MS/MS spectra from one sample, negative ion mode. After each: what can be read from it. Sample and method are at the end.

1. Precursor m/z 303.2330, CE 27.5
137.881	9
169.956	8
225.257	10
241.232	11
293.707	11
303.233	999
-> Tentative composition C20H31O2-.

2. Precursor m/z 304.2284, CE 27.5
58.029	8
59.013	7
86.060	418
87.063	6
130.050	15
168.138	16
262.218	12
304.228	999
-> Likely formula C19H31NO2 ([M-H]-, ion C19H30NO2-).

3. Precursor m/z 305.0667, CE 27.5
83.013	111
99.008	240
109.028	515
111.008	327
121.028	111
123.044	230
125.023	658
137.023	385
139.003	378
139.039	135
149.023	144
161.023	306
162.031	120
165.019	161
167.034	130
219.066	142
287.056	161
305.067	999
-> The ion is C15H13O7-.

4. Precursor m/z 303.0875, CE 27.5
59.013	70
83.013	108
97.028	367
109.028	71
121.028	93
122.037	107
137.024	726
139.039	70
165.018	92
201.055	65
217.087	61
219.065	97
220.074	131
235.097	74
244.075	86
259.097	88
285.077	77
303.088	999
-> Neutral losses: H2O to 285.077. By mass alone: 122.037 C5H4N3O-.

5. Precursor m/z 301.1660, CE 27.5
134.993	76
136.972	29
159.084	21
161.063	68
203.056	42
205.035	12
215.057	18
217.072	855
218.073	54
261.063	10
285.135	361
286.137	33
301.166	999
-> Candidate ion formulas, none certain: C15H25O6- 0.68. Top candidate: [M-H]- of C15H26O6. If C15H25O6-: assigned ions: 285.135 C14H21O6-, 217.072 C9H13O6-, 203.056 C8H11O6-, 134.993 C3H3O6-.

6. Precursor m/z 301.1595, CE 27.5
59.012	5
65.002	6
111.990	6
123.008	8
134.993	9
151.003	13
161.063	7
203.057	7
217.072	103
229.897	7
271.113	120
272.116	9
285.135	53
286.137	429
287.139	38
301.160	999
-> Candidate ion formulas, none certain: C22H21O- 0.83. Top candidate: [M-H]- of C22H22O.

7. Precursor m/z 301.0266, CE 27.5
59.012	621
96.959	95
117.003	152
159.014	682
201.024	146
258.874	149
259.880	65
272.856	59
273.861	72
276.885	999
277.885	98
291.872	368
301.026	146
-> Reads as inorganic or metal-containing ion.

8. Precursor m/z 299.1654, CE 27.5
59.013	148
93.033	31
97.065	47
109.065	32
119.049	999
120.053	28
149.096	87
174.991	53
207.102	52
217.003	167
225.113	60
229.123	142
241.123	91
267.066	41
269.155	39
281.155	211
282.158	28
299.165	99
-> Likely formula C19H24O3 ([M-H]-, ion C19H23O3-).

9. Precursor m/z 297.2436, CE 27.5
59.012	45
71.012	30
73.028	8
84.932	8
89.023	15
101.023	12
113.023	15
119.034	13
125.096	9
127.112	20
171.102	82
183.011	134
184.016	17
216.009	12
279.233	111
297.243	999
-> Likely formula C18H34O3 ([M-H]-, ion C18H33O3-).

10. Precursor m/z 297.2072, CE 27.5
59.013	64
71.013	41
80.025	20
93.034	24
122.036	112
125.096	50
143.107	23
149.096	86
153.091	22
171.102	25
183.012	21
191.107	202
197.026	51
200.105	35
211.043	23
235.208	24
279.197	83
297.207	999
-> The ion is C17H29O4-.

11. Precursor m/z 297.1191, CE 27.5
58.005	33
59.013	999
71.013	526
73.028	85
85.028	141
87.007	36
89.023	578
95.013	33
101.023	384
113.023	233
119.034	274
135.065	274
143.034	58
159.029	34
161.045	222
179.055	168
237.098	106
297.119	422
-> Neutral losses: C2H4O2 to 237.098, C6H10O5 to 135.065.

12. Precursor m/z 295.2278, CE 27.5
57.033	26
59.013	35
96.959	16
98.955	23
99.080	15
155.143	28
171.102	602
172.105	17
183.102	31
195.139	25
217.901	14
251.237	27
277.217	690	C18H29O2-
278.221	46
295.228	999	C18H31O3- (precursor)
-> Tentative composition C18H31O3-. The call may need more than this one scan.

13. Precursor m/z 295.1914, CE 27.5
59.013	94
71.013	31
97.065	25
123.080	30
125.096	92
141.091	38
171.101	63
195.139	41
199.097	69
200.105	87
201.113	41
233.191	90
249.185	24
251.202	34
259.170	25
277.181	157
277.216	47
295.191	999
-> The ion is C17H27O4-.

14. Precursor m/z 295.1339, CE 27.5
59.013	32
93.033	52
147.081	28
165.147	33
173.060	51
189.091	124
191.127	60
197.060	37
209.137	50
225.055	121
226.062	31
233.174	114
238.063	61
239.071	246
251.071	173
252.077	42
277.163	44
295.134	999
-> [M-H]- of C19H20O3; a weak lead is 3,9-dimethyl-8-(3-methylbut-2-enyl)dibenzouran-1,7-diol, CC(C)=CCc1c(O)cc2oc3cc(C)cc(O)c3c2c1C or something close to it.

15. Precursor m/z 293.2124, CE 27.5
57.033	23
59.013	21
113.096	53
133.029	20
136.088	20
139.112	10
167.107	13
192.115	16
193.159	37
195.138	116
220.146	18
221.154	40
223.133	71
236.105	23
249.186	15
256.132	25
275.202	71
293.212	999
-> Neutral losses: H2O to 275.202.

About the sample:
Study organism: Artocarpus heterophyllus
Mass spectrometer: Q Exactive
Title: Reference metabolome of Artocarpus heterophyllus, several tissues, redundant spectra removed
